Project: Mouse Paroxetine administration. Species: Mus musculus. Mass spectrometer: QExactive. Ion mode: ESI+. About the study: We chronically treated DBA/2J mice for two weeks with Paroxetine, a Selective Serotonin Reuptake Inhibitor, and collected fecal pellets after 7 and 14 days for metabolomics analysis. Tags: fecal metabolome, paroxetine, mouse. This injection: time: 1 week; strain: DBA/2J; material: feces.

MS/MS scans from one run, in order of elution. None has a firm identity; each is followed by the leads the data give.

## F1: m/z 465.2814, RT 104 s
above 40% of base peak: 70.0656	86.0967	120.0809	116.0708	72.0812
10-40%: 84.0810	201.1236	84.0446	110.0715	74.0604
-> Tentative formulas, best first: C22H37N6O5+ (score 0.09, explains 96%). Low-mass fragments fit 116.0708 C5H10NO2+, 110.0715 C5H8N3+, 86.0967 C5H12N+, 84.0810 C5H10N+, 84.0446 C4H6NO+, 74.0604 C3H8NO+, 72.0812 C4H10N+, 70.0656 C4H8N+. Commonly read as 110.0715 (histidine immonium), 86.0967 (leucine or isoleucine immonium), 84.0810 (lysine or pipecolate immonium), though other structures fit.

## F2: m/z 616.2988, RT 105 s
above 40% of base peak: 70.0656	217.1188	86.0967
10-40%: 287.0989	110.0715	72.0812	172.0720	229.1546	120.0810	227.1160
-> Low-mass fragments fit 86.0967 C5H12N+, 72.0812 C4H10N+, 70.0656 C4H8N+. Commonly read as 86.0967 (leucine or isoleucine immonium), 70.0656 (proline immonium), though other structures fit.

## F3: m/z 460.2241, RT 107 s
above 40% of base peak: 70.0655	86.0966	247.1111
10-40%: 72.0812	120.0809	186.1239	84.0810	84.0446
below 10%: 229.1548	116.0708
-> Ion C19H34N5O6S+, likely [M+H]+ of C19H33N5O6S; structure open. (p = 0.88).
Structure candidates for C19H33N5O6S [M+H]+, most likely first: CSCCC(NC(=O)C1CCCN1C(=O)C(NC(=O)C(N)CC(N)=O)C(C)C)C(=O)O (in silico), p=18%; other, p=82%
Assigned peaks: 229.1548 = C11H21N2O3+; 186.1239 = C8H16N3O2+; 116.0708 = C5H10NO2+; 86.0966 = C5H12N+; 84.0810 = C5H10N+; 84.0446 = C4H6NO+; 72.0812 = C4H10N+; 70.0655 = C4H8N+

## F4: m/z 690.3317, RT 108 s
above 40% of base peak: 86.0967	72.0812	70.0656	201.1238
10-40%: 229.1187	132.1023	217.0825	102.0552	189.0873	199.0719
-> Ion C28H48N7O13+, likely [M+H]+ of C28H47N7O13; structure open. (p = 0.89).
Assigned peaks: 229.1187 = C10H17N2O4+; 201.1238 = C9H17N2O3+; 199.0719 = C8H11N2O4+; 189.0873 = C7H13N2O4+; 132.1023 = C6H14NO2+; 102.0552 = C4H8NO2+; 86.0967 = C5H12N+; 72.0812 = C4H10N+; 70.0656 = C4H8N+

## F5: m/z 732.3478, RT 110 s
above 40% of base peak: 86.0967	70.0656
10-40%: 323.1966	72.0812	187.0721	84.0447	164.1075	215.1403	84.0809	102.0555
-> Low-mass fragments fit 164.1075 C10H14NO+, 102.0555 C4H8NO2+, 86.0967 C5H12N+, 84.0809 C5H10N+, 84.0447 C4H6NO+, 72.0812 C4H10N+, 70.0656 C4H8N+. Commonly read as 86.0967 (leucine or isoleucine immonium), 84.0809 (lysine or pipecolate immonium), 84.0447 (glutamate or glutamine fragment), though other structures fit.

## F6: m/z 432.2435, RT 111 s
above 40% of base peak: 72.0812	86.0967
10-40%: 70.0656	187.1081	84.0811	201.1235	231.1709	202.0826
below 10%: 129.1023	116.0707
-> Ion C18H34N5O7+, likely [M+H]+ of C18H33N5O7; structure open. (p = 0.78).
Assigned peaks: 231.1709 = C11H23N2O3+; 202.0826 = C7H12N3O4+; 201.1235 = C9H17N2O3+; 187.1081 = C8H15N2O3+; 129.1023 = C6H13N2O+; 116.0707 = C5H10NO2+; 86.0967 = C5H12N+; 84.0811 = C5H10N+; 72.0812 = C4H10N+; 70.0656 = C4H8N+

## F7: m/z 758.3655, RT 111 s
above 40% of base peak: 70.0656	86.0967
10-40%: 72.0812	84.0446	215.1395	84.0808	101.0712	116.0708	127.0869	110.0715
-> Tentative formulas, best first: C43H56N3O5S2+ (score 0.34, explains 100%). Low-mass fragments fit 127.0869 C6H11N2O+, 116.0708 C5H10NO2+, 101.0712 C4H9N2O+, 86.0967 C5H12N+, 84.0808 C5H10N+, 84.0446 C4H6NO+, 72.0812 C4H10N+, 70.0656 C4H8N+. Commonly read as 86.0967 (leucine or isoleucine immonium), 84.0808 (lysine or pipecolate immonium), 84.0446 (glutamate or glutamine fragment), though other structures fit.

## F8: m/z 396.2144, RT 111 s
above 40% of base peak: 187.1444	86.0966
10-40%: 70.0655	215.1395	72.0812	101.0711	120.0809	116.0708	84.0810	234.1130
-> Ion C19H30N3O6+, likely [M+H]+ of C19H29N3O6; structure open. Class: Polypeptides. (p = 0.97).
Structure candidates for C19H29N3O6 [M+H]+, most likely first: Thr-Leu-Tyr, CC(C)CC(NC(=O)C(N)C(C)O)C(=O)NC(Cc1ccc(O)cc1)C(=O)O, p=27%; Thr-Ile-Tyr, CCC(C)C(NC(=O)C(N)C(C)O)C(=O)NC(Cc1ccc(O)cc1)C(=O)O, p=11%; other, p=62%
Assigned peaks: 234.1130 = C13H16NO3+ loss of C6H14N2O3; 215.1395 = C10H19N2O3+ loss of C9H11NO3; 187.1444 = C9H19N2O2+; 116.0708 = C5H10NO2+; 101.0711 = C4H9N2O+; 86.0966 = C5H12N+; 84.0810 = C5H10N+; 72.0812 = C4H10N+; 70.0655 = C4H8N+

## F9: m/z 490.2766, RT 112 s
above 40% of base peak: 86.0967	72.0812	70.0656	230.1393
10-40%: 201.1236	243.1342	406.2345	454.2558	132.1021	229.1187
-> Tentative formulas, best first: C22H40N3O9+ (score 0.51, explains 100%). The first would be C22H39N3O9 as [M+H]+. Under C22H40N3O9+: fragments: 454.2558 C22H36N3O7+, 406.2345 C21H32N3O5+, 243.1342 C11H19N2O4+, 230.1393 C11H20NO4+, 229.1187 C10H17N2O4+, 201.1236 C9H17N2O3+, 132.1021 C6H14NO2+, 86.0967 C5H12N+, 72.0812 C4H10N+, 70.0656 C4H8N+. Precursor loses 2 H2O to 454.2558.

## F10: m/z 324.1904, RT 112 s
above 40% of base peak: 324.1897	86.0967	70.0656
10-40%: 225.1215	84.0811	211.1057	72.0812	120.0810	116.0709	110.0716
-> Ion C14H27N3NaO4+, likely [M+Na]+ of C14H27N3O4; structure open. (p = 0.79).
Assigned peaks: 324.1897 = C14H27N3NaO4+ precursor; 225.1215 = C9H18N2NaO3+ loss of C5H9NO; 211.1057 = C8H16N2NaO3+ loss of C6H11NO; 116.0709 = C5H10NO2+; 110.0716 = C5H8N3+; 86.0967 = C5H12N+; 84.0811 = C5H10N+; 72.0812 = C4H10N+; 70.0656 = C4H8N+

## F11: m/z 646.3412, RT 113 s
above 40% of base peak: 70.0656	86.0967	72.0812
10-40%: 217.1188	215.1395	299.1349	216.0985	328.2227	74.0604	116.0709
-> Low-mass fragments fit 116.0709 C5H10NO2+, 86.0967 C5H12N+, 74.0604 C3H8NO+, 72.0812 C4H10N+, 70.0656 C4H8N+. Commonly read as 86.0967 (leucine or isoleucine immonium), 70.0656 (proline immonium), though other structures fit.

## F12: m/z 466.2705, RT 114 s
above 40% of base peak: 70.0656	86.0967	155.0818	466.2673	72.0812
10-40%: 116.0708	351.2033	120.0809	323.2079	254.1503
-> Tentative formulas, best first: C27H36N3O4+ (score 0.59, explains 92%). The first would be C27H35N3O4 as [M+H]+. Under C27H36N3O4+: fragment formulas: 254.1503 C12H20N3O3+, 155.0818 C7H11N2O2+, 116.0708 C5H10NO2+, 86.0967 C5H12N+, 72.0812 C4H10N+, 70.0656 C4H8N+.

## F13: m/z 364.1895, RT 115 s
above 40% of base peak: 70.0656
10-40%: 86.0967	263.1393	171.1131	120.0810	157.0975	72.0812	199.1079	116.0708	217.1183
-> Likely Thr-Pro-Phe, CC(O)C(N)C(=O)N1CCCC1C(=O)NC(Cc1ccccc1)C(=O)O or a close isomer (C18H25N3O5, [M+H]+). Class: Polypeptides. (p = 0.72).
Structure candidates for C18H25N3O5 [M+H]+, most likely first: Thr-Pro-Phe, CC(O)C(N)C(=O)N1CCCC1C(=O)NC(Cc1ccccc1)C(=O)O, p=72%; other, p=28%
Assigned peaks: 263.1393 = C14H19N2O3+ loss of C4H7NO2; 217.1183 = C9H17N2O4+ loss of C9H9NO; 199.1079 = C9H15N2O3+ loss of C9H11NO2; 171.1131 = C8H15N2O2+ loss of C10H11NO3; 157.0975 = C7H13N2O2+; 116.0708 = C5H10NO2+; 86.0967 = C5H12N+; 72.0812 = C4H10N+; 70.0656 = C4H8N+

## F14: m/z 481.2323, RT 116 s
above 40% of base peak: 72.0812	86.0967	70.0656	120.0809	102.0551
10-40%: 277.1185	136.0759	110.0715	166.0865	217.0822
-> Ion C22H33N4O8+, likely [M+H]+ of C22H32N4O8; structure open. This scan alone may not settle the call. (p = 0.71).
Assigned peaks: 277.1185 = C14H17N2O4+; 217.0822 = C8H13N2O5+; 166.0865 = C9H12NO2+; 136.0759 = C8H10NO+; 110.0715 = C5H8N3+; 102.0551 = C4H8NO2+; 86.0967 = C5H12N+; 72.0812 = C4H10N+; 70.0656 = C4H8N+

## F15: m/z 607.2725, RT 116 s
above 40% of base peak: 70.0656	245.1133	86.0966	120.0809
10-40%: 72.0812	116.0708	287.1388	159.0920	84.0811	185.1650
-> Tentative formulas, best first: C26H43N2O14+ (score 0.18, explains 93%). Low-mass fragments fit 159.0920 C10H11N2+, 116.0708 C5H10NO2+, 86.0966 C5H12N+, 84.0811 C5H10N+, 72.0812 C4H10N+, 70.0656 C4H8N+. Commonly read as 159.0920 (tryptophan immonium), 86.0966 (leucine or isoleucine immonium), 84.0811 (lysine or pipecolate immonium), though other structures fit.

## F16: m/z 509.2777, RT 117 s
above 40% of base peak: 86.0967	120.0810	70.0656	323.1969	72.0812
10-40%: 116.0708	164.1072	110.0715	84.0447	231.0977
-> Low-mass fragments fit 116.0708 C5H10NO2+, 86.0967 C5H12N+, 84.0447 C4H6NO+, 72.0812 C4H10N+, 70.0656 C4H8N+. Commonly read as 86.0967 (leucine or isoleucine immonium), 84.0447 (glutamate or glutamine fragment), 70.0656 (proline immonium), though other structures fit.

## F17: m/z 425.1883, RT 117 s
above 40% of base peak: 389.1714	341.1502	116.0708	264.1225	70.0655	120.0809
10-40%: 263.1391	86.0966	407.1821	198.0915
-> Low-mass fragments fit 116.0708 C5H10NO2+, 86.0966 C5H12N+, 70.0655 C4H8N+. Commonly read as 86.0966 (leucine or isoleucine immonium), 70.0655 (proline immonium), though other structures fit.

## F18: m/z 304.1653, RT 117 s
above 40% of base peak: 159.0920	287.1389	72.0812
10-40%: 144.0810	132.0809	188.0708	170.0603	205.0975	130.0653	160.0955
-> Likely Val-trp, CC(C)C(N)C(=O)NC(Cc1c[nH]c2ccccc12)C(=O)O or a close isomer (C16H21N3O3, [M+H]+). Class: Carboxylic acids and derivatives. (p = 0.73).
Structure candidates for C16H21N3O3 [M+H]+, most likely first: Val-trp, CC(C)C(N)C(=O)NC(Cc1c[nH]c2ccccc12)C(=O)O, p=73%; tryptophylvaline, CC(C)C(NC(=O)C(N)Cc1c[nH]c2ccccc12)C(=O)O, p=4%; 2-(2-aminopentanoylamino)-3-(1H-indol-3-yl)propanoic acid, CCCC(N)C(=O)NC(Cc1c[nH]c2ccccc12)C(=O)O, p=3%; other, p=20%
Assigned peaks: 287.1389 = C16H19N2O3+ loss of NH3; 205.0975 = C11H13N2O2+ loss of C5H9NO; 188.0708 = C11H10NO2+ loss of C5H12N2O; 170.0603 = C11H8NO+ loss of C5H14N2O2; 159.0920 = C10H11N2+ loss of C6H11NO3; 144.0810 = C10H10N+ loss of C6H12N2O3; 132.0809 = C9H10N+ loss of C7H12N2O3; 130.0653 = C9H8N+ loss of C7H14N2O3; 72.0812 = C4H10N+

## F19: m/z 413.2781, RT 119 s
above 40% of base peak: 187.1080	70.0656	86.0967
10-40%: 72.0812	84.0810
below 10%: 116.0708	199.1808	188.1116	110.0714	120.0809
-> [M+H]+ of C20H36N4O5; a weak lead is CCC(C)C(NC(=O)C(N)CC(C)C)C(=O)N1CCCC1C(=O)NC(C)C(=O)O or something close to it. Class: Polypeptides. (p = 0.52).
Structure candidates for C20H36N4O5 [M+H]+, most likely first: CCC(C)C(NC(=O)C(N)CC(C)C)C(=O)N1CCCC1C(=O)NC(C)C(=O)O, p=18%; CCC(C)C(N)C(=O)NC(C(=O)N1CCCC1C(=O)NC(C)C(=O)O)C(C)CC (in silico), p=6%; other, p=76%
Assigned peaks: 199.1808 = C11H23N2O+; 187.1080 = C8H15N2O3+; 116.0708 = C5H10NO2+; 110.0714 = C5H8N3+; 86.0967 = C5H12N+; 84.0810 = C5H10N+; 72.0812 = C4H10N+; 70.0656 = C4H8N+

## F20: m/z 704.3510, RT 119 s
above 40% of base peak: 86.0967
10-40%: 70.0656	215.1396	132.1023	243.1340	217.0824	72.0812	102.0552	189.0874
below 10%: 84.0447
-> Ion C29H50N7O13+, likely [M+H]+ of C29H49N7O13; structure open. (p = 0.79).
Assigned peaks: 243.1340 = C11H19N2O4+; 215.1396 = C10H19N2O3+; 189.0874 = C7H13N2O4+; 132.1023 = C6H14NO2+; 102.0552 = C4H8NO2+; 86.0967 = C5H12N+; 84.0447 = C4H6NO+; 72.0812 = C4H10N+; 70.0656 = C4H8N+

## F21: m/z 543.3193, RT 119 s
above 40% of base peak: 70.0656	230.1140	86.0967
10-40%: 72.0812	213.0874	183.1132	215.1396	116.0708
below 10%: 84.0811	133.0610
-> Tentative formulas, best first: C27H48N2O7P+ (score 0.17, explains 97%). Low-mass fragments fit 116.0708 C5H10NO2+, 86.0967 C5H12N+, 84.0811 C5H10N+, 72.0812 C4H10N+, 70.0656 C4H8N+. Commonly read as 86.0967 (leucine or isoleucine immonium), 70.0656 (proline immonium), though other structures fit.

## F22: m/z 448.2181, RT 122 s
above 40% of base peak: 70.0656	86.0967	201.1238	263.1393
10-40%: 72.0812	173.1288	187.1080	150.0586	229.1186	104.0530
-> Best ion formula, uncertain: C21H30N5O6+. (p = 0.56).
Assigned peaks: 263.1393 = C14H19N2O3+ loss of C7H11N3O3; 229.1186 = C10H17N2O4+; 201.1238 = C9H17N2O3+; 187.1080 = C8H15N2O3+; 173.1288 = C8H17N2O2+; 86.0967 = C5H12N+; 72.0812 = C4H10N+; 70.0656 = C4H8N+

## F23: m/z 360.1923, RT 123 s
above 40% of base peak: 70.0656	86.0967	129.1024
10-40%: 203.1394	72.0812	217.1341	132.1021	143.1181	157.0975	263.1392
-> Ion C19H26N3O4+, likely [M+H]+ of C19H25N3O4; structure open. This scan alone may not settle the call. (p = 0.80).
Structure candidates for C19H25N3O4 [M+H]+, most likely first: Pro-Phe-Pro, O=C(NC(Cc1ccccc1)C(=O)N1CCCC1C(=O)O)C1CCCN1, p=35%; Phe-Pro-Pro, NC(Cc1ccccc1)C(=O)N1CCCC1C(=O)N1CCCC1C(=O)O, p=4%; other, p=61%
Assigned peaks: 263.1392 = C14H19N2O3+ loss of C5H7NO; 217.1341 = C13H17N2O+ loss of C6H9NO3; 203.1394 = C9H19N2O3+ loss of C10H7NO; 157.0975 = C7H13N2O2+; 143.1181 = C7H15N2O+; 132.1021 = C6H14NO2+; 129.1024 = C6H13N2O+; 86.0967 = C5H12N+; 72.0812 = C4H10N+; 70.0656 = C4H8N+

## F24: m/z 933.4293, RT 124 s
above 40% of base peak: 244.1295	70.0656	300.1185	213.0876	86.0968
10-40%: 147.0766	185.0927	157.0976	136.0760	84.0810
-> Low-mass fragments fit 157.0976 C7H13N2O2+, 147.0766 C5H11N2O3+, 136.0760 C8H10NO+, 86.0968 C5H12N+, 84.0810 C5H10N+, 70.0656 C4H8N+. Commonly read as 136.0760 (tyrosine immonium), 86.0968 (leucine or isoleucine immonium), 84.0810 (lysine or pipecolate immonium), though other structures fit.

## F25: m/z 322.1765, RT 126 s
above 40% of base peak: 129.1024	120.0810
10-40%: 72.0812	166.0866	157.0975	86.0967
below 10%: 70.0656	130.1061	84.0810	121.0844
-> [M+H]+ of C16H23N3O4; a weak lead is Val-Gly-Phe, CC(C)C(N)C(=O)NCC(=O)NC(Cc1ccccc1)C(=O)O or something close to it. Class: Polypeptides. (p = 0.67).
Structure candidates for C16H23N3O4 [M+H]+, most likely first: Val-Gly-Phe, CC(C)C(N)C(=O)NCC(=O)NC(Cc1ccccc1)C(=O)O, p=67%; other, p=33%
Assigned peaks: 166.0866 = C9H12NO2+ loss of C7H12N2O2; 157.0975 = C7H13N2O2+ loss of C9H11NO2; 129.1024 = C6H13N2O+ loss of C10H11NO3; 86.0967 = C5H12N+; 84.0810 = C5H10N+; 72.0812 = C4H10N+; 70.0656 = C4H8N+

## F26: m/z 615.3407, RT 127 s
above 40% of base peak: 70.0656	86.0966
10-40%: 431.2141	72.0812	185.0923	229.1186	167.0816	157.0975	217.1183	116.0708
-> Low-mass fragments fit 157.0975 C7H13N2O2+, 116.0708 C5H10NO2+, 86.0966 C5H12N+, 72.0812 C4H10N+, 70.0656 C4H8N+. Commonly read as 86.0966 (leucine or isoleucine immonium), 70.0656 (proline immonium), though other structures fit.

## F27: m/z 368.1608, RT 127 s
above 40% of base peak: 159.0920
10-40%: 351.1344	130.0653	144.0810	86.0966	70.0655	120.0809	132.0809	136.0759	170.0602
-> [M+H]+ of C20H21N3O4; a weak lead is Tryptophyltyrosine, NC(Cc1c[nH]c2ccccc12)C(=O)NC(Cc1ccc(O)cc1)C(=O)O or something close to it. Class: Carboxylic acids and derivatives. (p = 0.68).
Structure candidates for C20H21N3O4 [M+H]+, most likely first: Tryptophyltyrosine, NC(Cc1c[nH]c2ccccc12)C(=O)NC(Cc1ccc(O)cc1)C(=O)O, p=68%; YW dipeptide, NC(Cc1ccc(O)cc1)C(=O)NC(Cc1c[nH]c2ccccc12)C(=O)O, p=4%; other, p=28%
Assigned peaks: 351.1344 = C20H19N2O4+ loss of NH3; 170.0602 = C11H8NO+ loss of C9H14N2O3; 159.0920 = C10H11N2+; 144.0810 = C10H10N+; 136.0759 = C8H10NO+; 132.0809 = C9H10N+; 130.0653 = C9H8N+; 86.0966 = C5H12N+; 70.0655 = C4H8N+

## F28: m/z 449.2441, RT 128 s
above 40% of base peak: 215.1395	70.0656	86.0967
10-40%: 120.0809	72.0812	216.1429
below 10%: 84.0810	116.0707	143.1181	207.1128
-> Tentative formulas, best first: C27H33N2O4+ (score 0.53, explains 86%). The first would be C27H32N2O4 as [M+H]+. Under C27H33N2O4+: assigned ions: 215.1395 C10H19N2O3+, 207.1128 C11H15N2O2+, 143.1181 C7H15N2O+, 116.0707 C5H10NO2+, 86.0967 C5H12N+, 84.0810 C5H10N+, 72.0812 C4H10N+, 70.0656 C4H8N+.

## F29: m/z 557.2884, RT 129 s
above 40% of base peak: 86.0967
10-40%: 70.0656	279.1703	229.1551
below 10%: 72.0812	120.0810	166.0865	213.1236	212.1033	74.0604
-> Low-mass fragments fit 86.0967 C5H12N+, 72.0812 C4H10N+, 70.0656 C4H8N+. Commonly read as 86.0967 (leucine or isoleucine immonium), 70.0656 (proline immonium), though other structures fit.

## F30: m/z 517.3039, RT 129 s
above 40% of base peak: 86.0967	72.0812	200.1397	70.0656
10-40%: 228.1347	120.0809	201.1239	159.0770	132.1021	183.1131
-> Low-mass fragments fit 159.0770 C6H11N2O3+, 132.1021 C6H14NO2+, 86.0967 C5H12N+, 72.0812 C4H10N+, 70.0656 C4H8N+. Commonly read as 86.0967 (leucine or isoleucine immonium), 70.0656 (proline immonium), though other structures fit.

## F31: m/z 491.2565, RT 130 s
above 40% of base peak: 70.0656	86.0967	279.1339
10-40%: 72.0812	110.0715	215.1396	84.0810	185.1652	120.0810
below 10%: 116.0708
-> Ion C21H39N4O7S+, likely [M+H]+ of C21H38N4O7S; structure open. This scan alone may not settle the call. (p = 0.71).
Assigned peaks: 279.1339 = C14H19N2O4+; 215.1396 = C10H19N2O3+; 185.1652 = C10H21N2O+; 116.0708 = C5H10NO2+; 110.0715 = C5H8N3+; 86.0967 = C5H12N+; 84.0810 = C5H10N+; 72.0812 = C4H10N+; 70.0656 = C4H8N+

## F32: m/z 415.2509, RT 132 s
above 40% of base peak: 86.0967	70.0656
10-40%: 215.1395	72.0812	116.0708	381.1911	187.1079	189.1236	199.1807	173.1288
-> Low-mass fragments fit 173.1288 C8H17N2O2+, 116.0708 C5H10NO2+, 86.0967 C5H12N+, 72.0812 C4H10N+, 70.0656 C4H8N+. Commonly read as 86.0967 (leucine or isoleucine immonium), 70.0656 (proline immonium), though other structures fit.

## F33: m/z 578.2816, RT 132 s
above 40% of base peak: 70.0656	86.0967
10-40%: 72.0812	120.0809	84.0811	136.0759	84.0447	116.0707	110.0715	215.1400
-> Low-mass fragments fit 136.0759 C8H10NO+, 116.0707 C5H10NO2+, 86.0967 C5H12N+, 84.0811 C5H10N+, 84.0447 C4H6NO+, 72.0812 C4H10N+, 70.0656 C4H8N+. Commonly read as 136.0759 (tyrosine immonium), 86.0967 (leucine or isoleucine immonium), 84.0811 (lysine or pipecolate immonium), though other structures fit.

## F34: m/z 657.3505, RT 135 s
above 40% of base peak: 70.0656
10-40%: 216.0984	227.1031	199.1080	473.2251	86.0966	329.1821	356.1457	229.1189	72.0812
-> Best ion formula, uncertain: C29H49N6O11+. (p = 0.62).
Assigned peaks: 473.2251 = C20H33N4O9+ loss of C9H16N2O2; 216.0984 = C8H14N3O4+; 199.1080 = C9H15N2O3+; 86.0966 = C5H12N+; 72.0812 = C4H10N+; 70.0656 = C4H8N+
